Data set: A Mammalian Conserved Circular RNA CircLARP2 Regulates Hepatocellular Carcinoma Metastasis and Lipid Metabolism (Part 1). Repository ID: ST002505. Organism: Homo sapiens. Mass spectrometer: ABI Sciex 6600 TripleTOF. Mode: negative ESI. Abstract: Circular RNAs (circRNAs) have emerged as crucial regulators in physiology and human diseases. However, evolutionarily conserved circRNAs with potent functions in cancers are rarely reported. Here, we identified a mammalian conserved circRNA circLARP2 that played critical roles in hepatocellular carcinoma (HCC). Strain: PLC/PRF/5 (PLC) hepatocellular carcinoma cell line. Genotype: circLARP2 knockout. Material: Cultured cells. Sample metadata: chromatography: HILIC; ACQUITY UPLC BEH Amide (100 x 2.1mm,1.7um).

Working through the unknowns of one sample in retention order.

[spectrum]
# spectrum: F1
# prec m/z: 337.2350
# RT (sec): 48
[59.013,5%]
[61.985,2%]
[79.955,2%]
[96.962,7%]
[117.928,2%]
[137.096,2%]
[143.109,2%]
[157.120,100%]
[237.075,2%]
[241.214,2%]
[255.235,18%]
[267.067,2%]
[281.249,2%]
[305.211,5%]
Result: No formula scored well. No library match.

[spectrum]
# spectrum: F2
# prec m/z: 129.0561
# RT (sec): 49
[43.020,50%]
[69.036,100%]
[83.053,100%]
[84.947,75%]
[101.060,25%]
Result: The ion is C6H9O3-.

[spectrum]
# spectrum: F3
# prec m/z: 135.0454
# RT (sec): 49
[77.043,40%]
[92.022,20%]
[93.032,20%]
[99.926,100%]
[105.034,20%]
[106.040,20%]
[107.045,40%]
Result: Likely formula C8H8O2 ([M-H]-, ion C8H7O2-). Much of the strong signal is not assigned to this ion.

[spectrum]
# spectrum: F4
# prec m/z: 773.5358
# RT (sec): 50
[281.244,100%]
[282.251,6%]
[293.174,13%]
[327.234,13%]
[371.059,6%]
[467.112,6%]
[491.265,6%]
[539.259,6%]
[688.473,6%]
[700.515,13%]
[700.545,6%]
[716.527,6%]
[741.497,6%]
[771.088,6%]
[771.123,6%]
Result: Ion formula probably C42H78O10P-.

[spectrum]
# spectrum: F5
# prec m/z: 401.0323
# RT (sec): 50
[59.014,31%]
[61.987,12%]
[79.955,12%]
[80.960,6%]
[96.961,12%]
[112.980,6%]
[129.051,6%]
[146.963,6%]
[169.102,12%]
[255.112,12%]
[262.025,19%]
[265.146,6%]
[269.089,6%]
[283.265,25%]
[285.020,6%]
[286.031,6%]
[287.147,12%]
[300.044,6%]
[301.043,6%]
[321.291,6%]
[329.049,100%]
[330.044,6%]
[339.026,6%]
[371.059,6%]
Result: Small ions: 169.102 C13H13-, 59.014 C2H3O2-. No formula scored well. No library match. The spectrum may be mixed.

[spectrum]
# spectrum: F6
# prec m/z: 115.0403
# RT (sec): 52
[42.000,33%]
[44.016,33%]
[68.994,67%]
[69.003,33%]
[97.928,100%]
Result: Ion formula probably C5H7O3-. Much of the strong signal is not assigned to this ion.

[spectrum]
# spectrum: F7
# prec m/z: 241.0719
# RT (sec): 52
[41.999,82%] = CNO-
[59.013,16%] = C2H3O2-
[61.983,16%]
[112.990,16%]
[120.963,33%]
[121.026,16%]
[129.056,33%]
[153.071,16%]
[170.072,16%] = C10H8N3-
[198.066,100%] = C11H8N3O-
Result: The ion is C12H9N4O2-. Likely class: Pteridines and derivatives. A better scan would help confirm this.

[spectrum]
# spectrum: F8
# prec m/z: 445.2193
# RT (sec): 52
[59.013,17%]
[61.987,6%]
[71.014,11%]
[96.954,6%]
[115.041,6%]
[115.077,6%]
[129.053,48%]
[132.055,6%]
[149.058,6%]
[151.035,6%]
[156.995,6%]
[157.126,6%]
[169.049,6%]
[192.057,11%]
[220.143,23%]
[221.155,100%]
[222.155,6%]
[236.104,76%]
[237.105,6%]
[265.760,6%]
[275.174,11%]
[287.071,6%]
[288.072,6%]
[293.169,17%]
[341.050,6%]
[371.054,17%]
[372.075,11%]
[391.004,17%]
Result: Small ions: 115.077 C6H11O2-, 71.014 C3H3O2-, 59.013 C2H3O2-. No formula scored well. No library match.

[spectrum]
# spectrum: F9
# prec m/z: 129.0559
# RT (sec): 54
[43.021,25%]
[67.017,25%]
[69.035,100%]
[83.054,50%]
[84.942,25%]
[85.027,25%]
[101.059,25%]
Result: The ion is C6H9O3-.

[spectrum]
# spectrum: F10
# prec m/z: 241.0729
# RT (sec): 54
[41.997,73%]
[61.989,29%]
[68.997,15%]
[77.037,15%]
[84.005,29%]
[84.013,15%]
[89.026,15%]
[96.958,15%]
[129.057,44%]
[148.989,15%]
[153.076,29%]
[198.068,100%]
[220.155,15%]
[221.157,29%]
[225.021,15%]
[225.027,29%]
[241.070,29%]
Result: Ion formula probably C12H9N4O2-.

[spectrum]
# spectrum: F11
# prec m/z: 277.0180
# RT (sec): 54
[77.038,12%] = C6H5-
[79.957,4%]
[93.035,100%] = C6H5O-
[121.028,3%]
[127.112,4%]
[134.039,5%]
[147.007,3%]
[277.018,3%] = C13H9O5S- precursor
Result: Likely formula C13H10O5S ([M-H]-, ion C13H9O5S-).
Possible structures for C13H10O5S [M-H]- (probability): 2-phenoxycarbonylbenzenesulfonic acid, O=C(Oc1ccccc1)c1ccccc1S(=O)(=O)O: 0.46; 4-phenoxycarbonylbenzenesulfonic acid, O=C(Oc1ccccc1)c1ccc(S(=O)(=O)O)cc1: 0.08; none of these: 0.46

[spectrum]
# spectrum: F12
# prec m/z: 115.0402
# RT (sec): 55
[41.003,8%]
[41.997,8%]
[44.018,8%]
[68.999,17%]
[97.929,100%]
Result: Likely formula C5H8O3 ([M-H]-, ion C5H7O3-). Much of the strong signal is not assigned to this ion.

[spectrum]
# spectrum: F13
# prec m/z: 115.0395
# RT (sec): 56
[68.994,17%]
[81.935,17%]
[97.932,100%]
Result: Ion formula probably C5H7O3-. A better scan would help confirm this. Much of the strong signal is not assigned to this ion.

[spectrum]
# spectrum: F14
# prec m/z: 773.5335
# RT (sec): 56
[129.054,3%] = C6H9O3-
[281.248,24%] = C18H33O2-
[327.231,3%]
[353.043,3%]
[375.024,10%]
[417.230,3%] = C24H33O6-
[491.274,3%] = C24H44O8P-
[527.249,7%]
[527.266,3%]
[771.087,10%]
[773.532,100%] = C42H78O10P- precursor
Result: Ion formula probably C42H78O10P-. Likely class: Glycerophospholipids.

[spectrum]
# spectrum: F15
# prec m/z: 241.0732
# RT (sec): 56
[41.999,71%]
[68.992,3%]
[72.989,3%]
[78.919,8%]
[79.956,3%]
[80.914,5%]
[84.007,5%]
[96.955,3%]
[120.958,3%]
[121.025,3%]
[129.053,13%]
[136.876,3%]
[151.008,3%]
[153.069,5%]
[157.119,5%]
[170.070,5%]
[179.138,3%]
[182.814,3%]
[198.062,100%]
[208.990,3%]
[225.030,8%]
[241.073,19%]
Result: The ion is C12H9N4O2-. A better scan would help confirm this. Much of the strong signal is not assigned to this ion.
